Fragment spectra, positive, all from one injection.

{"title": "S1", "selected_ion_mz": 331.0445, "energy": 27.5, "mzs": [331.0446,316.0212,300.9977,267.1127,273.0028,239.1177,271.0236,295.1075,313.1178,98.9846,299.0186,225.0183,245.0082,215.0339,242.0207,317.0242,217.0127,257.0441], "intensities": [100,43,38,19,13,12,12,10,10,7,5,4,4,3,3,3,3,2], "assignment": ["precursor","C15H8O8+•","","","","","","","","","","","","C12H7O4+ loss of C4H4O4","","","","C14H9O5+ loss of C2H2O3"]}
-> Ion C16H11O8+, likely [M+H]+ of C16H10O8; structure open. (p = 0.85).
Possible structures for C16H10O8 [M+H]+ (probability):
- 3,4'-Di-O-methylellagic acid, COc1cc2c(=O)oc3c(OC)c(O)cc4c(=O)oc(c1O)c2c34 (0.22)
- COc1c(O)cc2c(=O)oc3c(OC)c(O)cc4c(=O)oc1c2c34 (0.17)
- 2,3-Di-O-methylellagic acid, COc1cc2c(=O)oc3c(O)c(O)cc4c(=O)oc(c1OC)c2c34 (0.11)
- not listed (0.50)

{"title": "S2", "selected_ion_mz": 329.1593, "energy": 27.5, "mzs": [149.0962,121.1014,98.9846,81.0705,93.0704,167.1069,79.0549,81.0342,139.1118,293.1383,69.0343,85.0291,123.1171,329.1595,59.0501,311.1499,109.0288,95.0859], "intensities": [100,86,80,68,50,38,24,21,21,17,16,15,15,14,11,10,10,10], "assignment": ["C10H13O+ loss of C6H12O6","C9H13+","","C6H9+","C7H9+","C10H15O2+ loss of C6H10O5","C6H7+","C5H5O+","C9H15O+ loss of C7H10O6","C16H21O5+ loss of 2 H2O","C4H5O+","C4H5O2+","C9H15+","precursor","C3H7O+","C16H23O6+ loss of H2O","C6H5O2+","C7H11+"]}
-> Best ion formula, uncertain: C16H25O7+. (p = 0.83).

{"title": "S3", "selected_ion_mz": 329.1592, "energy": 27.5, "mzs": [149.0962,98.9846,121.1014,81.0705,93.0704,167.1066,79.0549,81.0341,293.1382,69.0343,85.0290,139.1117,329.1599,111.0444,105.0702,109.0287,123.1171,127.0390], "intensities": [100,82,73,63,47,35,20,20,20,17,15,12,11,11,10,10,10,10], "assignment": ["C10H13O+ loss of C6H12O6","","C9H13+","C6H9+","C7H9+","C10H15O2+ loss of C6H10O5","C6H7+","C5H5O+","C16H21O5+ loss of 2 H2O","C4H5O+","C4H5O2+","C9H15O+ loss of C7H10O6","precursor","C6H7O2+","C8H9+","C6H5O2+","C9H15+","C6H7O3+"]}
-> Best ion formula, uncertain: C16H25O7+. (p = 0.83).

{"title": "S4", "selected_ion_mz": 327.1590, "energy": 27.5, "mzs": [98.9847,163.0754,123.0443,137.0598,327.1589,131.0493,103.0547,107.0496,217.1223,203.1067,177.0910,145.0648,174.9922,117.0702,153.0546,257.0803,133.0649,91.0548], "intensities": [100,90,75,37,35,35,35,22,21,17,16,15,12,11,11,11,10,8], "assignment": ["","C10H11O2+ loss of C10H12O2","C7H7O2+","C8H9O2+ loss of C12H14O2","precursor","C9H7O+ loss of C11H16O3","C8H7+","C7H7O+","C14H17O2+ loss of C6H6O2","C13H15O2+ loss of C7H8O2","C11H13O2+ loss of C9H10O2","C10H9O+ loss of C10H14O3","","C9H9+","C8H9O3+ loss of C12H14O","C15H13O4+ loss of C5H10","C9H9O+ loss of C11H14O3","C7H7+"]}
-> Composition C20H23O4+; not identified further. (p = 0.99).

{"title": "S5", "selected_ion_mz": 321.1296, "energy": 27.5, "mzs": [127.0392,70.0659,113.0713,219.0352,159.0766,285.1080,119.0192,141.0658,173.0298,201.0246,85.0291,267.0973,201.0870,131.0191,279.0923,56.9656,303.0137,69.0343], "intensities": [100,86,83,43,36,26,20,19,16,15,14,14,12,12,10,10,10,10], "assignment": ["C6H7O3+ loss of C6H14N2O5","C4H8N+","C5H9N2O+","","C6H11N2O3+ loss of C6H10O5","C12H17N2O6+ loss of 2 H2O","","C6H9N2O2+ loss of C6H12O6","C3H9O8+ loss of C9H12N2","","C4H5O2+","C12H15N2O5+ loss of 3 H2O","C8H13N2O4+ loss of C4H8O4","","","","","C4H5O+"]}
-> Best ion formula, uncertain: C12H21N2O8+. (p = 0.86).

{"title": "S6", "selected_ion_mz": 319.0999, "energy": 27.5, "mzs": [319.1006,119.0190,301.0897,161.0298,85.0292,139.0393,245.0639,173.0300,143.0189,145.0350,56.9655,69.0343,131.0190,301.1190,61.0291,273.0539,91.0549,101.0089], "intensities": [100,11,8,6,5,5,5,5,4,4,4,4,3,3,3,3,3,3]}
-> Ion C11H20NaO9+, likely [M+Na]+ of C11H20O9; structure open.

{"title": "S7", "selected_ion_mz": 317.2472, "energy": 27.5, "mzs": [97.0653,109.0651,317.2474,81.0705,299.2370,95.0861,281.2262,123.0806,79.0549,83.0498,107.0859,93.0704,109.1015,121.1014,119.0859,177.1272,133.1013,273.2213], "intensities": [100,93,74,12,12,10,9,9,7,6,6,6,6,5,5,5,4,4], "assignment": ["C6H9O+","C7H9O+","precursor","C6H9+","C21H31O+ loss of H2O","C7H11+","C21H29+ loss of 2 H2O","C8H11O+ loss of C13H22O","C6H7+","C5H7O+","C8H11+","C7H9+","C8H13+","C9H13+ loss of C12H20O2","C9H11+ loss of C12H22O2","C12H17O+ loss of C9H16O","C10H13+ loss of C11H20O2","C19H29O+ loss of C2H4O"]}
-> [M+H]+ of C21H32O2; best candidate, uncertain: 20-hydroxypregn-4-en-3-one, CC(O)C1CCC2C3CCC4=CC(=O)CCC4(C)C3CCC12C. Class: Steroids and steroid derivatives. (p = 0.56).
Possible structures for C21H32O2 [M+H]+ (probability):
- 20-hydroxypregn-4-en-3-one, CC(O)C1CCC2C3CCC4=CC(=O)CCC4(C)C3CCC12C (0.56)
- Calusterone, CC1CC2=CC(=O)CCC2(C)C2CCC3(C)C(CCC3(C)O)C12 (0.07)
- CC1CC2=CC(=O)CCC2(C)C2CCC3(C)C(O)CCC3C12C (0.04)
- not listed (0.33)

{"title": "S8", "selected_ion_mz": 317.1956, "energy": 27.5, "mzs": [81.0705,137.1325,85.0290,95.0860,145.0493,163.0604,127.0392,167.0341,79.0548,93.0703,274.0480,69.0344,97.0287,243.0645,109.0288,317.1927,137.0238,123.0443], "intensities": [100,39,32,9,7,7,6,6,5,5,5,5,4,4,4,4,3,3], "assignment": ["C6H9+","C10H17+ loss of C6H12O6","C4H5O2+","C7H11+","C6H9O4+ loss of C10H20O2","C6H11O5+ loss of C10H18O","C6H7O3+ loss of C10H22O3","C8H7O4+ loss of C8H22O2","C6H7+","C7H9+","","C4H5O+","C5H5O2+","","","precursor","",""]}
-> Ion C16H29O6+, likely [M+H]+ of C16H28O6; structure open. (p = 0.90).

{"title": "S9", "selected_ion_mz": 316.1388, "energy": 27.5, "mzs": [154.0861,108.0811,162.0550,124.0759,136.0757,154.0214,153.0182,85.0290,165.0547,69.0342,123.0441,190.0497,91.0548,81.0705,109.0285,97.0291,96.0814,81.0340], "intensities": [100,28,27,20,13,11,10,9,8,7,6,6,5,4,4,4,3,2], "assignment": ["C8H12NO2+ loss of C6H10O5","C7H10N+","C9H8NO2+ loss of C5H14O5","C7H10NO+ loss of C7H12O6","C8H10NO+ loss of C6H12O6","","C7H5O4+ loss of C7H17NO3","C4H5O2+","C9H9O3+ loss of C5H13NO4","C4H5O+","C7H7O2+ loss of C7H15NO5","","C7H7+","C6H9+","","","",""]}
-> Ion C14H22NO7+, likely [M+H]+ of C14H21NO7; structure open. (p = 0.74).

{"title": "S10", "selected_ion_mz": 315.1801, "energy": 27.5, "mzs": [93.0705,153.0183,85.0291,107.0859,69.0342,105.0702,109.0288,135.1169,91.0548,95.0861,143.0855,127.0393,131.0856,97.0289,81.0343,119.0860,145.1014,81.0705], "intensities": [100,85,32,20,19,18,16,15,14,14,13,12,11,11,10,10,9,8], "assignment": ["C7H9+","C7H5O4+ loss of C9H22O2","C4H5O2+","C8H11+","C4H5O+","C8H9+","C6H5O2+","C10H15+ loss of C6H12O6","C7H7+","C7H11+","C11H11+ loss of C5H16O6","C6H7O3+ loss of C10H20O3","C10H11+ loss of C6H16O6","C5H5O2+","C5H5O+","C9H11+ loss of C7H16O6","C11H13+ loss of C5H14O6","C6H9+"]}
-> Ion C16H27O6+, likely [M+H]+ of C16H26O6; structure open. (p = 0.76).
Possible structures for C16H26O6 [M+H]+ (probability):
- Carveol glucoside, C=C(C)C1CC=C(C)C(OC2OC(CO)C(O)C(O)C2O)C1 (0.08)
- Perilloside A, C=C(C)C1CC=C(COC2OC(CO)C(O)C(O)C2O)CC1 (0.06)
- not listed (0.86)

{"title": "S11", "selected_ion_mz": 315.1799, "energy": 27.5, "mzs": [153.0182,124.0759,138.0913,85.0290,165.1272,69.0343,105.0702,81.0342,107.0859,93.0703,71.0499,55.0551,109.0287,81.0705,119.0857,97.0288,109.0651,143.0339], "intensities": [100,24,20,18,17,15,15,14,14,13,13,12,11,11,10,9,9,9], "assignment": ["C7H5O4+ loss of C9H22O2","","","C4H5O2+","C11H17O+ loss of C5H10O5","C4H5O+","C8H9+","C5H5O+","C8H11+","C7H9+","C4H7O+","C4H7+","C6H5O2+","C6H9+","C9H11+ loss of C7H16O6","C5H5O2+","C7H9O+","C6H7O4+ loss of C10H20O2"]}
-> Ion C16H27O6+, likely [M+H]+ of C16H26O6; structure open. (p = 0.77).
Possible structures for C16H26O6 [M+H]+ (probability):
- Carveol glucoside, C=C(C)C1CC=C(C)C(OC2OC(CO)C(O)C(O)C2O)C1 (0.08)
- Perilloside A, C=C(C)C1CC=C(COC2OC(CO)C(O)C(O)C2O)CC1 (0.06)
- not listed (0.86)

{"title": "S12", "selected_ion_mz": 315.0861, "energy": 27.5, "mzs": [315.0861,299.0550,271.0601,300.0625,285.0392,286.0471,257.0442,242.0574,153.0182,297.0397,254.0577,105.0702,283.0969,91.0547,93.0705,253.0497], "intensities": [100,58,16,11,10,5,5,4,3,2,1,1,1,1,1,1], "assignment": ["precursor","C16H11O6+ loss of CH4","C15H11O5+ loss of C2H4O","C16H12O6+•","C15H9O6+ loss of C2H6","","C14H9O5+ loss of C3H6O","","C7H5O4+ loss of C10H10O2","","","","","","",""]}
-> [M+H]+ of C17H14O6; probably 4'-methylchrysoeriol, COc1ccc(-c2cc(=O)c3c(O)cc(O)cc3o2)cc1OC or a near isomer. (p = 0.79).
Possible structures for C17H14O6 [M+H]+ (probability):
- 4'-methylchrysoeriol, COc1ccc(-c2cc(=O)c3c(O)cc(O)cc3o2)cc1OC (0.43)
- not listed (0.57)

{"title": "S13", "selected_ion_mz": 315.0858, "energy": 27.5, "mzs": [315.0859,285.0391,257.0443,300.0627,105.0338,139.0025,131.0492,187.0391,201.0546], "intensities": [100,83,43,35,5,5,4,3,2], "assignment": ["precursor","C15H9O6+ loss of C2H6","C14H9O5+ loss of C3H6O","C16H12O6+•","C7H5O+","","C9H7O+ loss of C8H8O5","",""]}
-> [M+H]+ of C17H14O6; probably Flavone + 2O + 2MeO, COc1c(-c2ccccc2)oc2c(OC)c(O)cc(O)c2c1=O or a near isomer. (p = 0.71).
Possible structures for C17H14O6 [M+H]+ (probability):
- Flavone + 2O + 2MeO, COc1c(-c2ccccc2)oc2c(OC)c(O)cc(O)c2c1=O (0.23)
- not listed (0.77)

{"title": "S14", "selected_ion_mz": 313.2733, "energy": 27.5, "mzs": [313.2737,57.0707,71.0863,95.0860,85.1018,57.0344,81.0705,83.0862,67.0550,69.0707,109.1015,55.0551,257.2472,97.1016,123.1170,239.2364,89.0603,175.0390], "intensities": [100,63,45,25,22,20,17,14,13,13,11,10,8,6,5,5,3,2], "assignment": ["precursor","C4H9+","C5H11+","C7H11+","C6H13+","C3H5O+","C6H9+","C6H11+","C5H7+","C5H9+","C8H13+","C4H7+","C16H33O2+ loss of C3H4O","C7H13+","C9H15+ loss of C10H22O3","C16H31O+ loss of C3H6O2","",""]}
-> Probably MG 16:0, C19H38O4, as [M+H-H2O]+. (p = 0.84).

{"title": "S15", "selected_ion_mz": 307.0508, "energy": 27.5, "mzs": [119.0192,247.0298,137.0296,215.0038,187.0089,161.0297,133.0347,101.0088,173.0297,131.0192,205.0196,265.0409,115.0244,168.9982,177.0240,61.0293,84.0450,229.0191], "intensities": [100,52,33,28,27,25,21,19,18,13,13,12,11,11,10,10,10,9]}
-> Losses from the precursor: C2H2O to 265.0409, C2H4O2 to 247.0298, C6H8O6 to 131.0192. Formula: undetermined. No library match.

{"title": "S16", "selected_ion_mz": 304.1389, "energy": 27.5, "mzs": [142.0863,85.0291,184.0969,155.0339,97.0289,123.0442,69.0707,127.0392,286.1281,114.0917,139.0390,69.0343,109.0287,71.0863,208.0967,250.1074,81.0341,151.0390], "intensities": [100,85,84,58,50,46,43,26,21,21,20,19,19,19,19,14,11,11], "assignment": ["C7H12NO2+ loss of C6H10O5","C4H5O2+","C9H14NO3+ loss of C4H8O4","C7H7O4+ loss of C6H15NO3","C5H5O2+","C7H7O2+ loss of C6H15NO5","C5H9+","C6H7O3+ loss of C7H15NO4","C13H20NO6+ loss of H2O","C6H12NO+ loss of C7H10O6","C7H7O3+ loss of C6H15NO4","C4H5O+","C6H5O2+ loss of C7H17NO5","C5H11+","C11H14NO3+ loss of C2H8O4","C13H16NO4+ loss of 3 H2O","C5H5O+","C8H7O3+ loss of C5H15NO4"]}
-> Ion C13H22NO7+, likely [M+H]+ of C13H21NO7; structure open. (p = 0.78).

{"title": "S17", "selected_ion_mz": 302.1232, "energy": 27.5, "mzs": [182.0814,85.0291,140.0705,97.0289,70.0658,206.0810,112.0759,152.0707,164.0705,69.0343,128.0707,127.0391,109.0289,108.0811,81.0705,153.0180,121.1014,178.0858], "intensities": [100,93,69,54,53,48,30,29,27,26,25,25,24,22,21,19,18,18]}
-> Losses from the precursor: C6H10O5 to 140.0705. Small ions: 152.0707 C8H10NO2+, 140.0705 C7H10NO2+, 128.0707 C6H10NO2+, 127.0391 C6H7O3+, 112.0759 C6H10NO+, 109.0289 C6H5O2+, 108.0811 C7H10N+, 97.0289 C5H5O2+. Formula: undetermined. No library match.

{"title": "S18", "selected_ion_mz": 302.1233, "energy": 27.5, "mzs": [140.0706,112.0760,182.0813,95.0496,97.0289,85.0290,70.0659,67.0550,257.0080,285.0033,275.0187,69.0343,201.0181,206.0821,127.0392,109.0288,124.0757,247.0241], "intensities": [100,58,57,49,42,40,40,36,22,19,18,15,13,13,12,11,10,10], "assignment": ["C7H10NO2+ loss of C6H10O5","C6H10NO+ loss of C7H10O6","C9H12NO3+ loss of C4H8O4","C6H7O+","C5H5O2+","C4H5O2+","C4H8N+","C5H7+","","","","C4H5O+","","C11H12NO3+ loss of C2H8O4","C6H7O3+ loss of C7H13NO4","C6H5O2+ loss of C7H15NO5","C7H10NO+ loss of C6H10O6",""]}
-> Ion C13H20NO7+, likely [M+H]+ of C13H19NO7; structure open. (p = 0.83).
Possible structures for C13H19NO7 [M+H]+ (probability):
- CCC1=C(C)C(=O)N(C2OC(CO)C(O)C(O)C2O)C1=O (0.39)
- not listed (0.61)

{"title": "S19", "selected_ion_mz": 301.1643, "energy": 27.5, "mzs": [129.0547,57.0343,157.0861,301.1645,116.0471,55.0187,55.0551,67.0550,189.1120,79.0549,81.0705,125.0963,143.0703,97.1017,83.0498,93.0704,91.0547,107.0859], "intensities": [100,57,46,46,43,36,36,32,28,28,26,25,23,23,23,22,19,17], "assignment": ["C6H9O3+ loss of C9H16O3","C3H5O+","C8H13O3+ loss of C7H12O3","precursor","","C3H3O+","C4H7+","C5H7+","C9H17O4+ loss of C6H8O2","C6H7+","C6H9+","C8H13O+ loss of C7H12O5","C7H11O3+ loss of C8H14O3","C7H13+","C5H7O+","C7H9+","C7H7+","C8H11+ loss of C7H14O6"]}
-> Ion C15H25O6+, likely [M+H]+ of C15H24O6; structure open. (p = 0.83).
Possible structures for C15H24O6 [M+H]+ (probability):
- bis(oxiran-2-ylmethyl) nonanedioate, O=C(CCCCCCCC(=O)OCC1CO1)OCC1CO1 (0.49)
- 2-[[2,3-bis(oxiran-2-ylmethoxy)cyclohexyl]oxymethyl]oxirane, C1CC(OCC2CO2)C(OCC2CO2)C(OCC2CO2)C1 (0.05)
- not listed (0.46)

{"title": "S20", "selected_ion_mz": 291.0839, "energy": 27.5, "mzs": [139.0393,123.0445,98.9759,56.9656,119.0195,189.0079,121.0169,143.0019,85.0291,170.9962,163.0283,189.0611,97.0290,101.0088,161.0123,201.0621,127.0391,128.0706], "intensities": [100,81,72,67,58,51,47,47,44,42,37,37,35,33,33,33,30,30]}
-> Small ions: 139.0393 C7H7O3+, 128.0706 C6H10NO2+, 127.0391 C6H7O3+, 123.0445 C7H7O2+. Formula: undetermined. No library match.

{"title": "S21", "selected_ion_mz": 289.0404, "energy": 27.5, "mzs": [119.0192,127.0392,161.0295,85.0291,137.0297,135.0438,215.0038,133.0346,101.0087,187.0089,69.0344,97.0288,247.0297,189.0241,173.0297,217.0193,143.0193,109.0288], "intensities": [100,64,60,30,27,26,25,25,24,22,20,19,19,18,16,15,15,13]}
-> Losses from the precursor: C2H2O to 247.0297. Formula: undetermined. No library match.

{"title": "S22", "selected_ion_mz": 287.1487, "energy": 27.5, "mzs": [167.0704,107.0496,163.0755,195.1019,213.1122,135.0805,79.0550,103.0546,105.0701,91.0548,227.1059,137.0599,81.0706,153.0181,109.0288,191.0708,195.0813,131.0492], "intensities": [100,53,42,31,24,17,11,11,10,9,7,6,6,6,6,5,5,5], "assignment": ["C9H11O3+ loss of C5H12O3","C7H7O+ loss of C7H16O5","","C11H15O3+ loss of C3H8O3","C11H17O4+ loss of C3H6O2","C9H11O+ loss of C5H12O5","C6H7+","C8H7+ loss of C6H16O6","C8H9+ loss of C6H14O6","C7H7+ loss of C7H16O6","","C8H9O2+ loss of C6H14O4","C6H9+","C7H5O4+ loss of C7H18O2","C6H5O2+ loss of C8H18O4","C11H11O3+ loss of C3H12O3","","C9H7O+ loss of C5H16O5"]}
-> [M+H]+ of C14H22O6; a weak lead is COc1cc(CCCO)cc(OC)c1OC(CO)CO or something close to it. (p = 0.51).
Possible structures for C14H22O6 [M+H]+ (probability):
- COc1cc(CCCO)cc(OC)c1OC(CO)CO (0.37)
- not listed (0.63)

{"title": "S23", "selected_ion_mz": 285.1694, "energy": 27.5, "mzs": [81.0341,85.0290,193.1224,285.1694,81.0705,91.0548,211.1327,57.0343,191.0338,79.0549,67.0550,95.0497,105.0703,93.0704,55.0551,147.1169,83.0861,175.1119], "intensities": [100,92,86,67,60,56,54,53,47,46,45,42,40,32,31,31,29,29], "assignment": ["C5H5O+","C4H5O2+","C12H17O2+ loss of C3H8O3","precursor","C6H9+","C7H7+ loss of C8H18O5","C12H19O3+ loss of C3H6O2","C3H5O+","","C6H7+","C5H7+","C6H7O+ loss of C9H18O4","C8H9+ loss of C7H16O5","C7H9+ loss of C8H16O5","C4H7+","C11H15+ loss of C4H10O5","C6H11+","C12H15O+ loss of C3H10O4"]}
-> Ion C15H25O5+, likely [M+H]+ of C15H24O5; structure open. (p = 0.73).
Possible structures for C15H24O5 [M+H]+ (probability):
- O=C(CCCCCCCc1ccco1)OCC(O)CO (in silico) (0.11)
- CCC=CCC1C(=O)CCC1CC(=O)OCC(O)CO (0.10)
- not listed (0.79)

{"title": "S24", "selected_ion_mz": 285.1692, "energy": 27.5, "mzs": [193.1223,85.0290,81.0341,211.1328,285.1693,57.0343,81.0705,91.0547,67.0550,95.0496,83.0862,79.0549,175.1119,119.0858,105.0703,147.1167,93.0703,55.0551], "intensities": [100,99,92,72,57,51,46,44,38,36,35,34,31,30,29,28,28,26], "assignment": ["C12H17O2+ loss of C3H8O3","C4H5O2+","C5H5O+","C12H19O3+ loss of C3H6O2","precursor","C3H5O+","C6H9+","C7H7+ loss of C8H18O5","C5H7+","C6H7O+ loss of C9H18O4","C6H11+","C6H7+","C12H15O+ loss of C3H10O4","C9H11+ loss of C6H14O5","C8H9+ loss of C7H16O5","C11H15+ loss of C4H10O5","C7H9+ loss of C8H16O5","C4H7+"]}
-> Ion C15H25O5+, likely [M+H]+ of C15H24O5; structure open. (p = 0.73).
Possible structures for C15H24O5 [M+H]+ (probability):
- O=C(CCCCCCCc1ccco1)OCC(O)CO (in silico) (0.11)
- CCC=CCC1C(=O)CCC1CC(=O)OCC(O)CO (0.10)
- not listed (0.79)

{"title": "S25", "selected_ion_mz": 285.1693, "energy": 27.5, "mzs": [81.0341,193.1223,85.0290,285.1695,211.1328,91.0547,81.0705,57.0343,95.0497,67.0550,79.0549,105.0703,83.0861,119.0856,55.0551,175.1119,181.0493,93.0704], "intensities": [100,88,83,65,57,52,49,42,41,38,36,35,33,31,28,27,27,25], "assignment": ["C5H5O+","C12H17O2+ loss of C3H8O3","C4H5O2+","precursor","C12H19O3+ loss of C3H6O2","C7H7+ loss of C8H18O5","C6H9+","C3H5O+","C6H7O+ loss of C9H18O4","C5H7+","C6H7+","C8H9+ loss of C7H16O5","C6H11+","C9H11+ loss of C6H14O5","C4H7+","C12H15O+ loss of C3H10O4","","C7H9+ loss of C8H16O5"]}
-> Ion C15H25O5+, likely [M+H]+ of C15H24O5; structure open. (p = 0.73).
Possible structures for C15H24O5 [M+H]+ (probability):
- O=C(CCCCCCCc1ccco1)OCC(O)CO (in silico) (0.11)
- CCC=CCC1C(=O)CCC1CC(=O)OCC(O)CO (0.10)
- not listed (0.79)

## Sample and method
Study organism: Carya illinoinensis
MS platform: Q Exactive
Dataset: Reference metabolome of Carya illinoinensis, several tissues, redundant spectra removed
